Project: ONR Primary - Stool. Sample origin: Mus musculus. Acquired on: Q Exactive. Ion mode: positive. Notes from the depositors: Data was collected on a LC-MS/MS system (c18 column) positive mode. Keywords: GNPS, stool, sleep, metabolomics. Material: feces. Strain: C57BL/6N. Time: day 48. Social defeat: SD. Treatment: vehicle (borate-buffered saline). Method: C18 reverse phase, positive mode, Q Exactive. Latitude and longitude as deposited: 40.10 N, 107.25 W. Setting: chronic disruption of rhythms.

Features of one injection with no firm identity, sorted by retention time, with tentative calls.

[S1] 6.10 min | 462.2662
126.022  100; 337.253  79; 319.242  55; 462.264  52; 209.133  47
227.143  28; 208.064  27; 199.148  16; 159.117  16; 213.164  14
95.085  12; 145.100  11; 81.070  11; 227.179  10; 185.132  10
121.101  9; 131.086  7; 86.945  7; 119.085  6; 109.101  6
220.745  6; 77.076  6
Formula candidates: C26H40NO4S+ 0.85. Assuming C26H40NO4S+: fragments: 337.253 C24H33O+, 319.242 C24H31+, 227.179 C17H23+, 227.143 C16H19O+, 213.164 C16H21+, 209.133 C16H17+, 208.064 C7H14NO4S+, 199.148 C15H19+, 185.132 C14H17+, 159.117 C12H15+, 145.100 C11H13+, 131.086 C10H11+, 126.022 C2H8NO3S+, 121.101 C9H13+, 119.085 C9H11+, 109.101 C8H13+, 95.085 C7H11+, 81.070 C6H9+.

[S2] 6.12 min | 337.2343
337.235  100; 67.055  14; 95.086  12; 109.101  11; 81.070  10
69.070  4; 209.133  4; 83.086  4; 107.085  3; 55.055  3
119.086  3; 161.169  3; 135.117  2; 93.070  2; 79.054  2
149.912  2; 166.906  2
Tentative composition C18H34NaO4+. The call may need more than this one scan. (p = 0.61).
Assigned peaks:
- 55.055 C4H7+
- 67.055 C5H7+
- 69.070 C5H9+
- 79.054 C6H7+
- 81.070 C6H9+
- 83.086 C6H11+
- 93.070 C7H9+
- 95.086 C7H11+
- 107.085 C8H11+
- 109.101 C8H13+
- 119.086 C9H11+
- 135.117 C10H15+
- 337.235 C18H34NaO4+ (precursor)

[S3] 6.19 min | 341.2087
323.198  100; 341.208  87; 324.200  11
Ion C20H30NaO3+, likely [M+Na]+ of C20H30O3; structure open. Class: Prenol lipids. (p = 0.89).
Candidates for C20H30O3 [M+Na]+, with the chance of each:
- (Ent-7alpha)-7-Hydroxy-8(14),15-pimaradien-19-oic acid, C=CC1(C)C=C2C(O)CC3C(C)(C(=O)O)CCCC3(C)C2CC1 0.44
- abieta-8,11,13-triene-7,15,18-triol, CC(C)(O)c1ccc2c(c1)C(O)CC1C(C)(CO)CCCC21C 0.04
- not listed 0.52
Assigned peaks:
- 323.198 C20H28NaO2+ (H2O lost)
- 341.208 C20H30NaO3+ (precursor)

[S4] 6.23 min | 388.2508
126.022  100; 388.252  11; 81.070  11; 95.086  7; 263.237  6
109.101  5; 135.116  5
Probably FA 18:2 amide of taurine, C20H37NO4S, as [M+H]+. (p = 0.82).
Assigned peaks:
- 81.070 C6H9+
- 95.086 C7H11+
- 109.101 C8H13+
- 126.022 C2H8NO3S+
- 135.116 C10H15+
- 263.237 C18H31O+
- 388.252 C20H38NO4S+ (precursor)

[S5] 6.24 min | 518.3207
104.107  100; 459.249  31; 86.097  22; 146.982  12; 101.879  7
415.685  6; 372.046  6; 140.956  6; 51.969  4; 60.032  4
Probably LPC 16:0, C24H50NO7P, as [M+Na]+. (p = 0.71).
Assigned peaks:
- 86.097 C5H12N+
- 104.107 C5H14NO+
- 146.982 C2H5NaO4P+
- 459.249 C21H41NaO7P+ (C3H9N lost)

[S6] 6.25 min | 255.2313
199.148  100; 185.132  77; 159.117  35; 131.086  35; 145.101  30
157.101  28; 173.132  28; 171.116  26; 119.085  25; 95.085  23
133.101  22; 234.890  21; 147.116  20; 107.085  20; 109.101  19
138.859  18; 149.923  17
Tentative composition C16H31O2+.

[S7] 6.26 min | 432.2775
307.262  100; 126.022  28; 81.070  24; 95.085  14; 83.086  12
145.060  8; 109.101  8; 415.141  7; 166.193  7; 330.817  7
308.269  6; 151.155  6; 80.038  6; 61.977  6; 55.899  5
Small ions: 109.101 C8H13+, 95.085 C7H11+, 83.086 C6H11+, 81.070 C6H9+.

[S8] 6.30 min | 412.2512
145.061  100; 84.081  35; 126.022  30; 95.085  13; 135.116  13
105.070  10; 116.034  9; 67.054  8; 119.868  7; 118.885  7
Tentative composition C22H38NO4S+. The call may need more than this one scan. Much of the strong signal is not assigned to this ion.
